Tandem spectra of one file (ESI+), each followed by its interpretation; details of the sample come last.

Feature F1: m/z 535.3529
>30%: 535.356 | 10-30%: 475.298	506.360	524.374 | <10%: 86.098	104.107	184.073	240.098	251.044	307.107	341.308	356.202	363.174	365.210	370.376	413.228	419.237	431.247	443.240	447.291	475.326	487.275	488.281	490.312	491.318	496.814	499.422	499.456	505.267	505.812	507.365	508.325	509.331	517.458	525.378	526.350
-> Small ions: 104.107 C5H14NO+. Retention time: 151 s.

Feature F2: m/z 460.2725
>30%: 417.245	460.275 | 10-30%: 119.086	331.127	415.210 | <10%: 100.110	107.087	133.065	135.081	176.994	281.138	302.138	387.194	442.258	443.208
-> Small ions: 135.081 C9H11O+, 119.086 C9H11+. Retention time: 120 s.

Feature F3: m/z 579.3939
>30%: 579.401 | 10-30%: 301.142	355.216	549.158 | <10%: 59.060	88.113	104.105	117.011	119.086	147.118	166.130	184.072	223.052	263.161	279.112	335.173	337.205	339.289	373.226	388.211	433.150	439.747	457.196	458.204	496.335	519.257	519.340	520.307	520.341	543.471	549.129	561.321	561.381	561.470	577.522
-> Small ions: 147.118 C11H15+, 88.113 C5H14N+. Retention time: 110 s.

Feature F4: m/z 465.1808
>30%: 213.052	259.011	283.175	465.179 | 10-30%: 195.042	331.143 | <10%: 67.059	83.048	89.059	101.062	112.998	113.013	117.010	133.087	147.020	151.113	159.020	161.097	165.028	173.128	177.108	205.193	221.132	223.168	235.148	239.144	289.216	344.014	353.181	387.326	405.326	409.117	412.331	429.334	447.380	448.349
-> Neutral losses: C4H8 to 409.117. Small ions: 89.059 C4H9O2+. Retention time: 120 s.

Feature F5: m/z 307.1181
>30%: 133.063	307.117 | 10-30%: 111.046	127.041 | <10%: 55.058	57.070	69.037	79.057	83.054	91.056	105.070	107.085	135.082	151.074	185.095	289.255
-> The ion is C16H19O6+. A better scan would help confirm this. Retention time: 127 s.

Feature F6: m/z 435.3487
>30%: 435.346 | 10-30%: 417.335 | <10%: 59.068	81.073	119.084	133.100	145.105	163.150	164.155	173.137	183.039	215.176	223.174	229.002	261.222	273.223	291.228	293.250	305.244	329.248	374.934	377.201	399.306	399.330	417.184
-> Ion formula probably C27H47O4+. Retention time: 140 s.

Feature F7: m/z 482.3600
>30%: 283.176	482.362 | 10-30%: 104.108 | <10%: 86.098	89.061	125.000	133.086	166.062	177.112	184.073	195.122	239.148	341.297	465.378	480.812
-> Ion formula probably C24H53NO6P+. Retention time: 117 s.

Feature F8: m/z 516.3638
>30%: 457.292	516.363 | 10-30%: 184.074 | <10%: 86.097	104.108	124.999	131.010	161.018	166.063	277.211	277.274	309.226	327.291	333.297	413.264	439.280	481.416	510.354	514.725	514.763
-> Neutral losses: C3H9N to 457.292. Small ions: 104.108 C5H14NO+. Retention time: 123 s.

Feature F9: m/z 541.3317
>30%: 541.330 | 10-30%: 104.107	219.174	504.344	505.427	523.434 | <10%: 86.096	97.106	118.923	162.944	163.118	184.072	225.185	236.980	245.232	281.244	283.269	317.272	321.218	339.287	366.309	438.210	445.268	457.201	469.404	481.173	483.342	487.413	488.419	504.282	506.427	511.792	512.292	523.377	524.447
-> Small ions: 104.107 C5H14NO+, 86.096 C5H12N+. Retention time: 115 s.

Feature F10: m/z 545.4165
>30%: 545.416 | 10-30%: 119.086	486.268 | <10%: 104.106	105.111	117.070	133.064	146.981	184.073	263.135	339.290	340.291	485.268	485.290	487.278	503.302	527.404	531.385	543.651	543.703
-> Neutral losses: H2O to 527.404. Small ions: 119.086 C9H11+, 104.106 C5H14NO+. Retention time: 131 s.

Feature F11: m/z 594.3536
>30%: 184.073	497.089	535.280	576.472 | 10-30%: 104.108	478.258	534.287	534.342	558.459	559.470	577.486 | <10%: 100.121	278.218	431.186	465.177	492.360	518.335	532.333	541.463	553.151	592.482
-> Ion formula probably C30H54NNaO7P+. Estimated probability 0.79. Retention time: 119 s.
Peak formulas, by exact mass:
  104.108: C5H14NO+
  535.280: C27H45NaO7P+ loss of C3H9N

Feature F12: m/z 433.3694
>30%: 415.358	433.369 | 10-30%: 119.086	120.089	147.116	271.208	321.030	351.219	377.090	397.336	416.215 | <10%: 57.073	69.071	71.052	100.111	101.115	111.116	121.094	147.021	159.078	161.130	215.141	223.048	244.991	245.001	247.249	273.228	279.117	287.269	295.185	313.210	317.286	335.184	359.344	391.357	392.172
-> Ion formula probably C28H49O3+. Retention time: 138 s.

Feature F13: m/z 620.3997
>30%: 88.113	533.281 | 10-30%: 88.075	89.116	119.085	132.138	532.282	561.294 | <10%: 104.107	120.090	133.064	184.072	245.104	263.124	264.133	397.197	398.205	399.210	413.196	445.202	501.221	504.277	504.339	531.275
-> Small ions: 132.138 C7H18NO+, 119.085 C9H11+, 88.113 C5H14N+, 88.075 C4H10NO+. Retention time: 128 s.

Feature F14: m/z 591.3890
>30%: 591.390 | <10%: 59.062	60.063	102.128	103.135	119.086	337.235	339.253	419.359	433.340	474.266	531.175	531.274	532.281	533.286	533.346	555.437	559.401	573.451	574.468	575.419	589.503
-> The ion is C29H60KO9+. This ion alone may not settle the call. Retention time: 124 s.

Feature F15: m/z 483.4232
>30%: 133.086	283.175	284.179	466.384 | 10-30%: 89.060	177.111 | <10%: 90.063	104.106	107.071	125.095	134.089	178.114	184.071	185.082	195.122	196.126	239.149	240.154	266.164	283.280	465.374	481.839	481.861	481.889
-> Small ions: 104.106 C5H14NO+, 89.060 C4H9O2+. Retention time: 130 s.

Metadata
Preparation in this study: Serum lipid extraction.
Run type: pooled QC
Method: LC-QTOF positive mode
Project: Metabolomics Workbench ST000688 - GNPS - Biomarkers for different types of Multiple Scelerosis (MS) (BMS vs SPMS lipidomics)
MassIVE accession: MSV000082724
